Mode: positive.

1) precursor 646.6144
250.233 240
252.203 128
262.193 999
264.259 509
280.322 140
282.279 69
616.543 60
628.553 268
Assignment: Best ion formula, uncertain: C42H80NO3+. A better scan would help confirm this. Observed at 32.3 min.

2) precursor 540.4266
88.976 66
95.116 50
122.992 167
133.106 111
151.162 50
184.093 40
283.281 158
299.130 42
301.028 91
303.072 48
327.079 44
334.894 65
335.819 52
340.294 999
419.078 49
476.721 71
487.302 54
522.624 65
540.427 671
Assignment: Best ion formula, uncertain: C31H58NO6+. A better scan would help confirm this. Observed at 32.3 min.

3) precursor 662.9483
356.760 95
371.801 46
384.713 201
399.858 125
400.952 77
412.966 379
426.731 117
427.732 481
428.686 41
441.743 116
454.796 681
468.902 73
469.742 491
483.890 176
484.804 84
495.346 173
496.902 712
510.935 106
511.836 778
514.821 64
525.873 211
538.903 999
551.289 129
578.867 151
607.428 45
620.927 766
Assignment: Reads as inorganic or metal-containing ion. Estimated probability 0.65. Observed at 32.3 min.

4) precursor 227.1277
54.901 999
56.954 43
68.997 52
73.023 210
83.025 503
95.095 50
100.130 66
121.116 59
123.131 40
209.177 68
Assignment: Composition C12H19O4+; not identified further. A better scan would help confirm this. Some main peaks are unassigned, so the spectrum may be mixed. Observed at 32.3 min.

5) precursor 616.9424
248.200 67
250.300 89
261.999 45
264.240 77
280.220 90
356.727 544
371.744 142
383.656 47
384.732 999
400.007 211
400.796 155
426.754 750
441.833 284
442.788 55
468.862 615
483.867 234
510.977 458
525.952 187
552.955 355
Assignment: Reads as inorganic or metal-containing ion. Estimated probability 0.65. Observed at 32.3 min.

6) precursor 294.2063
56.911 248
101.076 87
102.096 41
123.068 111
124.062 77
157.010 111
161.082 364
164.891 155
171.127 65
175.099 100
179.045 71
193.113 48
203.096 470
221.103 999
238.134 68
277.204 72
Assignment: C17H28NO3+; most likely C17H27NO3 as [M+H]+. No structure assigned. Observed at 32.3 min.

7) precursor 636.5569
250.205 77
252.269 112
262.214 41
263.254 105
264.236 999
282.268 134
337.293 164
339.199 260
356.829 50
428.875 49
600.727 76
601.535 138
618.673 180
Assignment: Best ion formula, uncertain: C39H74NO5+. Some main peaks are unassigned, so the spectrum may be mixed. Observed at 32.3 min.

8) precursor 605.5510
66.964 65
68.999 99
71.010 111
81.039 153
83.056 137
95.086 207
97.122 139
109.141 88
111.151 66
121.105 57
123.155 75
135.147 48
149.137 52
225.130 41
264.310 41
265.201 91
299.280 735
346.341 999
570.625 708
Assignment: Best ion formula, uncertain: C39H73O4+. Observed at 32.3 min.

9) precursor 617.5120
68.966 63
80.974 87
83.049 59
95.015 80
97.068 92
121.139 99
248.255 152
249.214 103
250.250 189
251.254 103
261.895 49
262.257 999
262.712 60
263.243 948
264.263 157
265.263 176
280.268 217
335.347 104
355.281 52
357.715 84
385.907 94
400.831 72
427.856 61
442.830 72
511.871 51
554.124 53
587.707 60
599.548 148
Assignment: Best ion formula, uncertain: C37H70NaO5+. Another ion of the same compound would help confirm this. Some main peaks are unassigned, so the spectrum may be mixed. Observed at 32.3 min.

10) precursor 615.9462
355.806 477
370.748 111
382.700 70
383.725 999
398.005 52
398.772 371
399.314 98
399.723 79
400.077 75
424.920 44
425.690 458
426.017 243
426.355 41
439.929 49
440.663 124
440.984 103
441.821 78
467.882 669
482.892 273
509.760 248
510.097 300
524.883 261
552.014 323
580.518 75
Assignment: Reads as inorganic or metal-containing ion. Estimated probability 0.65. Observed at 32.3 min.

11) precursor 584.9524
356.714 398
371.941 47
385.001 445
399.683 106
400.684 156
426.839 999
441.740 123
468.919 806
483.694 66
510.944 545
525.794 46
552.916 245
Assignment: Reads as inorganic or metal-containing ion. Estimated probability 0.65. Observed at 32.3 min.

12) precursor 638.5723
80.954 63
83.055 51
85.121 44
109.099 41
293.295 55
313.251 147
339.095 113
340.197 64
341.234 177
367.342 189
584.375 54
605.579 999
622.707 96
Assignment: Best ion formula, uncertain: C39H76NO5+. Observed at 32.3 min.

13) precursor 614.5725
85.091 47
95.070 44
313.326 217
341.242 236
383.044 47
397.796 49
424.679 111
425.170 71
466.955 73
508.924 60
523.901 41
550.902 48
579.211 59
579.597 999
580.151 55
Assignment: Composition C37H76NO5+; not identified further. A better scan would help confirm this. Some main peaks are unassigned, so the spectrum may be mixed. Observed at 32.3 min.

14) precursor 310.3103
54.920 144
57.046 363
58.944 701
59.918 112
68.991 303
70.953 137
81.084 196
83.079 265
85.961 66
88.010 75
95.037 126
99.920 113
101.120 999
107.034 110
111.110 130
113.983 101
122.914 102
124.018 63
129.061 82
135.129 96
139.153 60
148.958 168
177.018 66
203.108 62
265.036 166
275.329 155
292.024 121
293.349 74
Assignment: Best ion formula, uncertain: C20H40NO+. Some main peaks are unassigned, so the spectrum may be mixed. Observed at 32.3 min.

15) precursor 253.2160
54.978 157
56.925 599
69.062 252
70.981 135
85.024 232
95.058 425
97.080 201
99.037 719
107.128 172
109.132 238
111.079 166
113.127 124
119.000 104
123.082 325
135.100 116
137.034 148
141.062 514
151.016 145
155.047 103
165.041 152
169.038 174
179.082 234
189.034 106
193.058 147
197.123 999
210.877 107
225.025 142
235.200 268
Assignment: Best ion formula, uncertain: C16H29O2+. Some main peaks are unassigned, so the spectrum may be mixed. Observed at 32.3 min.

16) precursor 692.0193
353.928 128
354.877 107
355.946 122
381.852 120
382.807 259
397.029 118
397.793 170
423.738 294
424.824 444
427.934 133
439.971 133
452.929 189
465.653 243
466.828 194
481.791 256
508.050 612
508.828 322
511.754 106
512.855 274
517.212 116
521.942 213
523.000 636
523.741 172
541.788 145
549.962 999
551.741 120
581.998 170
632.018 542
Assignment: Reads as inorganic or metal-containing ion. Estimated probability 0.65. Observed at 32.3 min.

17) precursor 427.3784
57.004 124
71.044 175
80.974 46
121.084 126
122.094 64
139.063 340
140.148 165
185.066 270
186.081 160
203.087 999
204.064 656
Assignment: Composition C26H51O4+; not identified further. A better scan would help confirm this. Some main peaks are unassigned, so the spectrum may be mixed. Observed at 32.3 min.

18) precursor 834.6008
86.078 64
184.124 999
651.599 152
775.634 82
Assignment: C48H85NO8P+; most likely C48H84NO8P as [M+H]+. No structure assigned. A better scan would help confirm this. Estimated probability 0.78. Observed at 32.3 min.

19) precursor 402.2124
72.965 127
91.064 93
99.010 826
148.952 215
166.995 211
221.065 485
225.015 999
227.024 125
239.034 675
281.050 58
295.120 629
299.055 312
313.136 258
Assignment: Reads as siloxane background ion. A better scan would help confirm this. Estimated probability 0.93. Observed at 32.3 min.

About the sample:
Organism: Homo sapiens
MS platform: Orbitrap Eclipse
Method: MS/MS in quadrupole linear ion trap
Material: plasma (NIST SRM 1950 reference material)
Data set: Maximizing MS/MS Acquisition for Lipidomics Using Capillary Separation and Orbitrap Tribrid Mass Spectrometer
